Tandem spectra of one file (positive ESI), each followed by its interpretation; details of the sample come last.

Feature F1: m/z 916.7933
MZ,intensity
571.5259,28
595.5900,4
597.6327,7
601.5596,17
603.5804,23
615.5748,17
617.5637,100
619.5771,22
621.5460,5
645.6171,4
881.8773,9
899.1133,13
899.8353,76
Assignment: Composition C57H106NO7+; not identified further. A better scan would help confirm this. RT = 4034 s

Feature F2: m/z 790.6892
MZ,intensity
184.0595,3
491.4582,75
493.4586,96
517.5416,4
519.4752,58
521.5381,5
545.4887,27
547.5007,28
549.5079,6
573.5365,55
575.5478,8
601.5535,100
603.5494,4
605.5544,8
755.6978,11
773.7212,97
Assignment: Composition C49H92NO6+; not identified further. A better scan would help confirm this. RT = 4035 s

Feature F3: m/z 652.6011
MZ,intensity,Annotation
100.1120,29,C6H14N+
115.0112,5,
123.0811,9,C8H11O+
263.1565,5,
266.2924,7,
297.2782,42,C19H37O2+
311.2936,100,C20H39O2+
363.7340,5,
368.3521,24,C23H46NO2+
450.1335,6,
495.2686,7,
589.3415,7,
634.6506,10,
652.6000,94,C44H78NO2+ (precursor)
Assignment: Ion formula probably C44H78NO2+. RT = 4047 s.
Structure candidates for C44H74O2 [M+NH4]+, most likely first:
  CCCCCCCCC=CCCCCCC(=O)OC1CCC2(C)C(=CCC3C2CCC2(C)C(C(C)C=CC(C)C(C)C)CCC32)C1 8%
  CCCCCCC=CCCCCCCCC(=O)OC1CCC2(C)C(=CCC3C2CCC2(C)C(C(C)C=CC(C)C(C)C)CCC32)C1 3%
  none of these 89%

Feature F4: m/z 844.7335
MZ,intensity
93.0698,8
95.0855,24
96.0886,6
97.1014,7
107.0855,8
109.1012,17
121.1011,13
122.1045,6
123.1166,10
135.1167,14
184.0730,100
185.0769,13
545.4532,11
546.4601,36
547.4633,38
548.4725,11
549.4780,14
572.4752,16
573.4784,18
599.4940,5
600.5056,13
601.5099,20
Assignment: Small ions: 135.1167 C10H15+, 123.1166 C9H15+, 121.1011 C9H13+, 109.1012 C8H13+, 107.0855 C8H11+, 97.1014 C7H13+, 95.0855 C7H11+, 93.0698 C7H9+. RT = 4057 s

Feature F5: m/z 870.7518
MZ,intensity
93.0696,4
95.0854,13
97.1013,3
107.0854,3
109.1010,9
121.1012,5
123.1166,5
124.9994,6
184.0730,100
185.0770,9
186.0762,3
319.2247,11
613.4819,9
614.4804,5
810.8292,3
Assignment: Small ions: 121.1012 C9H13+, 109.1010 C8H13+, 95.0854 C7H11+. RT = 4061 s

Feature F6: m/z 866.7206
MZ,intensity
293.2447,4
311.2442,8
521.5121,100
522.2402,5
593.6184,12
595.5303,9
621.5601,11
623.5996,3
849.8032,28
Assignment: Ion formula probably C55H96NO6+. RT = 4065 s

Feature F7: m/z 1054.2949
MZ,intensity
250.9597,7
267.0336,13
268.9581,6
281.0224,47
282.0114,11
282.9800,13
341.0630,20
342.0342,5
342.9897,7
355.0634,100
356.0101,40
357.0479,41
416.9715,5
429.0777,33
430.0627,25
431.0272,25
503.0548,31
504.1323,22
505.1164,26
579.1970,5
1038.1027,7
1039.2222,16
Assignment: Reads as siloxane background ion. A better scan would help confirm this. RT = 4069 s

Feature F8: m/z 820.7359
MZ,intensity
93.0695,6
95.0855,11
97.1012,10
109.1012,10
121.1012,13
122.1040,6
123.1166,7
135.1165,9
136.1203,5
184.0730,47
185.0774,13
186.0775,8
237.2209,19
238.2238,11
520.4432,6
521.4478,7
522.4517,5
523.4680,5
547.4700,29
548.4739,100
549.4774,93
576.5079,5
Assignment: Small ions: 135.1165 C10H15+, 123.1166 C9H15+, 121.1012 C9H13+, 109.1012 C8H13+, 97.1012 C7H13+, 95.0855 C7H11+, 93.0695 C7H9+. RT = 4087 s

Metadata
Organism: Mus musculus
Instrument: LTQ Orbitrap Velos Pro
Method: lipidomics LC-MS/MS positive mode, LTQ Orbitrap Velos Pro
Material: lung
Time: 1 days
Study: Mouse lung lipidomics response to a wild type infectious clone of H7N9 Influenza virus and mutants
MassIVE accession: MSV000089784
